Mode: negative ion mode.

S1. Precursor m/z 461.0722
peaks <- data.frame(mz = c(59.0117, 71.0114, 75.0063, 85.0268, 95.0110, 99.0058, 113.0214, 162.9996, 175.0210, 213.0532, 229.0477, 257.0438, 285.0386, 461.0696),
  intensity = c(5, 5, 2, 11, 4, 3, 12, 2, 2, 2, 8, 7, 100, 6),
  annotation = c(NA, NA, NA, NA, NA, NA, NA, NA, NA, NA, "C13H9O4-", "C14H9O5-", "C15H9O6-", "C21H17O12- (precursor)"))
Result: Composition C21H17O12-; not identified further. Likely class: Flavonoids. This scan alone may not settle the call. Confidence 0.95. Energy setting: 30.

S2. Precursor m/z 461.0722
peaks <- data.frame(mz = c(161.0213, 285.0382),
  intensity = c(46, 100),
  annotation = c(NA, "C15H9O6-"))
Result: Likely Luteolin 7-glucuronide, O=C(O)C1OC(Oc2cc(O)c3c(=O)cc(-c4ccc(O)c(O)c4)oc3c2)C(O)C(O)C1O or a close isomer (C21H18O12, [M-H]-). Likely class: Flavonoids. This scan alone may not settle the call. Confidence 0.83. Energy setting: 30.
Chance of each structure for C21H18O12 [M-H]-: Scutellarein-7-glucuronide, O=C(O)C1OC(Oc2cc3oc(-c4ccc(O)cc4)cc(=O)c3c(O)c2O)C(O)C(O)C1O, p=10%; Luteolin 7-glucuronide, O=C(O)C1OC(Oc2cc(O)c3c(=O)cc(-c4ccc(O)c(O)c4)oc3c2)C(O)C(O)C1O, p=8%; Luteolin 3'-o-glucuronide, O=C(O)C1OC(Oc2cc(-c3cc(=O)c4c(O)cc(O)cc4o3)ccc2O)C(O)C(O)C1O, p=3%; not listed, p=79%

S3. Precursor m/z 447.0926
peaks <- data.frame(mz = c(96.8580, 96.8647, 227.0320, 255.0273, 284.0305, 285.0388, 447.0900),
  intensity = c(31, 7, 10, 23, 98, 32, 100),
  annotation = c(NA, NA, "C13H7O4-", NA, "C15H8O6-•", "C15H9O6-", "C21H19O11- (precursor)"))
Result: Likely Kaempferol-3-O-glucoside, O=c1c(OC2OC(CO)C(O)C(O)C2O)c(-c2ccc(O)cc2)oc2cc(O)cc(O)c12 or a close isomer (C21H20O11, [M-H]-). Likely class: Flavonoids. Confidence 0.81. Energy setting: 30.
Chance of each structure for C21H20O11 [M-H]-: Kaempferol-3-O-glucoside, O=c1c(OC2OC(CO)C(O)C(O)C2O)c(-c2ccc(O)cc2)oc2cc(O)cc(O)c12, p=81%; not listed, p=19%

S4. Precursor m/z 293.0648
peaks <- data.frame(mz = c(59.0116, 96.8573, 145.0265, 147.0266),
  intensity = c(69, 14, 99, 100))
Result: Ion formula probably C14H13O7-. This scan alone may not settle the call. Some main peaks are unassigned, so the spectrum may be mixed. Energy setting: 30.

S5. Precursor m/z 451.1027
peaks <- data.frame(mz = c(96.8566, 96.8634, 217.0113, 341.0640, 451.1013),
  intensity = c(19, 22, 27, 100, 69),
  annotation = c(NA, NA, NA, "C18H13O7-", "C24H19O9- (precursor)"))
Result: C24H19O9-; most likely C24H20O9 as [M-H]-. No structure assigned. Confidence 0.71. Energy setting: 30.
Chance of each structure for C24H20O9 [M-H]-: Cinchonain-Ib, O=C1CC(c2ccc(O)c(O)c2)c2c(cc(O)c3c2OC(c2ccc(O)c(O)c2)C(O)C3)O1, p=41%; cinchonain Id, O=C1CC(c2ccc(O)c(O)c2)c2c(O)cc3c(c2O1)CC(O)C(c1ccc(O)c(O)c1)O3, p=12%; not listed, p=47%

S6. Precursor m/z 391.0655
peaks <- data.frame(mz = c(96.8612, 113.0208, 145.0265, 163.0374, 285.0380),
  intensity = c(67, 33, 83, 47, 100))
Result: Ion formula probably C18H15O10-. Some main peaks are unassigned, so the spectrum may be mixed. Energy setting: 30.

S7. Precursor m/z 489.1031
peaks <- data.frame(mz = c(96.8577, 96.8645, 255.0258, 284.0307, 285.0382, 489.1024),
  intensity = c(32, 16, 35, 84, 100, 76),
  annotation = c(NA, NA, NA, "C15H8O6-•", "C15H9O6-", "C23H21O12- (precursor)"))
Result: [M-H]- of C23H22O12; a weak lead is kaempferol-O-acetylhexoside, CC(=O)OCC1OC(Oc2c(-c3ccc(O)cc3)oc3cc(O)cc(O)c3c2=O)C(O)C(O)C1O or something close to it. Likely class: Flavonoids. Confidence 0.61. Energy setting: 30.
Chance of each structure for C23H22O12 [M-H]-: kaempferol-O-acetylhexoside, CC(=O)OCC1OC(Oc2c(-c3ccc(O)cc3)oc3cc(O)cc(O)c3c2=O)C(O)C(O)C1O, p=12%; 2''-acetylastragalin, CC(=O)OC1C(Oc2c(-c3ccc(O)cc3)oc3cc(O)cc(O)c3c2=O)OC(CO)C(O)C1O, p=4%; not listed, p=84%

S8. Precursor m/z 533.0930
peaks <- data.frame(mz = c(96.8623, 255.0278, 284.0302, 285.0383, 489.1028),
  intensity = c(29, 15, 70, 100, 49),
  annotation = c(NA, NA, "C15H8O6-•", "C15H9O6-", NA))
Result: Likely Luteolin 7-O-(6''-malonylglucoside), O=C(O)CC(=O)OCC1OC(Oc2cc(O)c3c(=O)cc(-c4ccc(O)c(O)c4)oc3c2)C(O)C(O)C1O or a close isomer (C24H22O14, [M-H]-). Likely class: Flavonoids. Confidence 0.70. Energy setting: 30.
Chance of each structure for C24H22O14 [M-H]-: Luteolin 7-O-(6''-malonylglucoside), O=C(O)CC(=O)OCC1OC(Oc2cc(O)c3c(=O)cc(-c4ccc(O)c(O)c4)oc3c2)C(O)C(O)C1O, p=25%; O=C(O)CC(=O)OCC1OC(Oc2cc3oc(-c4ccc(O)cc4)cc(=O)c3c(O)c2O)C(O)C(O)C1O, p=7%; UNII-Y21Y84KXUM, O=C(O)CC(=O)OCC1OC(Oc2c(-c3ccc(O)cc3)oc3cc(O)cc(O)c3c2=O)C(O)C(O)C1O, p=6%; O=C(O)CC(=O)OCC1OC(Oc2cc(O)cc3oc(-c4ccc(O)c(O)c4)cc(=O)c23)C(O)C(O)C1O, p=4%; not listed, p=58%

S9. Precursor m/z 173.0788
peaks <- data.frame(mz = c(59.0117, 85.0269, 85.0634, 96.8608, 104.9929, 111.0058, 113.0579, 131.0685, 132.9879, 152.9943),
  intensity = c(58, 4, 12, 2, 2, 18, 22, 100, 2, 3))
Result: Losses from the precursor: C2H2O to 131.0685, C2H4O2 to 113.0579. Energy setting: 30.

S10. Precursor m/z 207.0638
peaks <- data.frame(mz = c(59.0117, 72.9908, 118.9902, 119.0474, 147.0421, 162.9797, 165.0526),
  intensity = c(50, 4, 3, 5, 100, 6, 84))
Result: Losses from the precursor: C2H2O to 165.0526, C2H4O2 to 147.0421. Energy setting: 30.

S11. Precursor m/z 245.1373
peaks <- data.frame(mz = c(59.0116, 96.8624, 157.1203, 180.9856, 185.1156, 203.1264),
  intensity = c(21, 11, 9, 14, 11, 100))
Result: Losses from the precursor: C2H2O to 203.1264, C2H4O2 to 185.1156. Tentative formulas, best first: C12H21O5- 0.23. Energy setting: 30.

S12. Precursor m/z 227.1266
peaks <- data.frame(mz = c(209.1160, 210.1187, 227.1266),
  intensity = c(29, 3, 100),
  annotation = c("C12H17O3- (loss of H2O)", NA, "C12H19O4- (precursor)"))
Result: C12H19O4-; most likely C12H20O4 as [M-H]-. No structure assigned. This scan alone may not settle the call. Confidence 0.91.

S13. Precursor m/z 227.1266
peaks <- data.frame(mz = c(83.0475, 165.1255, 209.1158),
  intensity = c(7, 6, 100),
  annotation = c(NA, NA, "C12H17O3- (loss of H2O)"))
Result: C12H19O4-; most likely C12H20O4 as [M-H]-. No structure assigned. Confidence 0.98. Energy setting: 30.

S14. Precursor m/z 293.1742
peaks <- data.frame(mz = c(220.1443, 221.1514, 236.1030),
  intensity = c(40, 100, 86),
  annotation = c("C14H20O2-•", "C14H21O2- (loss of C3H4O2)", "C13H16O4-•"))
Result: C17H25O4-; most likely C17H26O4 as [M-H]-. No structure assigned. Confidence 0.99. Energy setting: 30.
Chance of each structure for C17H26O4 [M-H]-: CC(C)(C)C1=CC(O)(CCC(=O)O)C=C(C(C)(C)C)C1=O, p=37%; CCOC(=O)C1=CC(O)(C(C)(C)C)C(=O)C(C(C)(C)C)=C1, p=4%; (3,5-ditert-butyl-4-hydroxyphenyl) 3-hydroxypropanoate, CC(C)(C)c1cc(OC(=O)CCO)cc(C(C)(C)C)c1O, p=4%; not listed, p=55%

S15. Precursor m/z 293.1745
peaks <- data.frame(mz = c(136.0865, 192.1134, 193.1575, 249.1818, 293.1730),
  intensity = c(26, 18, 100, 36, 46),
  annotation = c(NA, "C12H16O2-•", "C13H21O-", "C16H25O2- (loss of CO2)", "C17H25O4- (precursor)"))
Result: C17H25O4-; most likely C17H26O4 as [M-H]-. No structure assigned. Confidence 0.81. Energy setting: 30.

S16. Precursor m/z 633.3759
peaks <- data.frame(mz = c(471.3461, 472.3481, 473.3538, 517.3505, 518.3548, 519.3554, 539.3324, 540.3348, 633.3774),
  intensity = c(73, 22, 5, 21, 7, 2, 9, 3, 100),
  annotation = c("C30H47O4-", NA, NA, "C31H49O6-", NA, NA, "C33H47O6- (loss of C6H6O)", NA, "C39H53O7- (precursor)"))
Result: Ion formula probably C39H53O7-. Confidence 0.61.
Chance of each structure for C39H54O7 [M-H]-: CC1CCC2(C(=O)O)CCC3(C)C(=CCC4C5(C)CC(O)C(OC(=O)C=Cc6ccc(O)c(O)c6)C(C)(C)C5CCC43C)C2C1C, p=11%; CC1(C)CCC2(C(=O)O)CCC3(C)C(=CCC4C5(C)CC(O)C(OC(=O)C=Cc6ccc(O)c(O)c6)C(C)(C)C5CCC43C)C2C1, p=7%; C=C(C)C1CCC2(COC(=O)C=Cc3ccc(O)c(O)c3)CCC3(C(=O)O)C(CCC4C5(C)CCC(O)C(C)(C)C5CCC43C)C12, p=6%; not listed, p=76%
